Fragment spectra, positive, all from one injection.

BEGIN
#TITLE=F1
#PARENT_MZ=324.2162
101.064 (2.3%)
121.031 (1.9%)
145.100 (2.1%)
149.022 (45.5%) C8H5O3+
149.098 (2.9%)
151.113 (1.4%)
179.116 (2.3%)
181.130 (2.4%)
202.133 (4.2%)
205.088 (24.6%)
223.105 (3.9%)
223.120 (2.6%)
231.133 (2.7%)
275.125 (2.9%)
279.161 (43.0%) C16H23O4+ (C2H7N lost)
282.178 (3.9%)
306.285 (5.1%)
307.179 (6.1%)
307.221 (10.2%)
307.254 (1.5%)
307.276 (13.3%)
324.217 (100.0%) C18H30NO4+ precursor
END
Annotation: Tentative composition C18H30NO4+. This scan alone may not settle the call. (p = 0.89). Observed at 156 s.

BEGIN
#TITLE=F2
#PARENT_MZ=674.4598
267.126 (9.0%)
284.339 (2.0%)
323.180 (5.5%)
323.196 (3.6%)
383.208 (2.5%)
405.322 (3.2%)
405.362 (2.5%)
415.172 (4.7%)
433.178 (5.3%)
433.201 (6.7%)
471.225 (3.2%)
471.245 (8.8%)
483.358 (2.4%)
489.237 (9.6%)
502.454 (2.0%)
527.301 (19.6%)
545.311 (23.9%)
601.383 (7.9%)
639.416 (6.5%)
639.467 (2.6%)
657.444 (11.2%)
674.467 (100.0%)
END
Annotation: Tentative composition C39H64NO8+. This scan alone may not settle the call. Observed at 155 s.

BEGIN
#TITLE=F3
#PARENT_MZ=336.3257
67.058 (2.3%)
69.072 (2.1%)
79.058 (1.9%)
81.073 (2.1%)
83.090 (2.6%)
95.088 (5.1%)
97.102 (4.5%) C7H13+
111.086 (2.6%)
133.106 (1.8%)
135.120 (1.6%)
137.133 (3.3%) C10H17+
170.152 (3.7%)
175.152 (1.7%)
238.208 (4.1%)
254.254 (1.5%)
276.288 (5.5%)
278.151 (1.6%)
301.287 (9.8%) C22H37+ (H2O + NH3 lost)
319.091 (3.4%)
319.301 (34.3%) C22H39O+ (NH3 lost)
319.323 (1.7%)
336.324 (100.0%) C22H42NO+ precursor
END
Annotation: Tentative composition C22H42NO+. (p = 0.76). Observed at 157 s.

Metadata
Species: Mus musculus
Treatment: control diet
Strain: C57BL/6
Time: 24 weeks of age
Material: dorsal root ganglia
Title: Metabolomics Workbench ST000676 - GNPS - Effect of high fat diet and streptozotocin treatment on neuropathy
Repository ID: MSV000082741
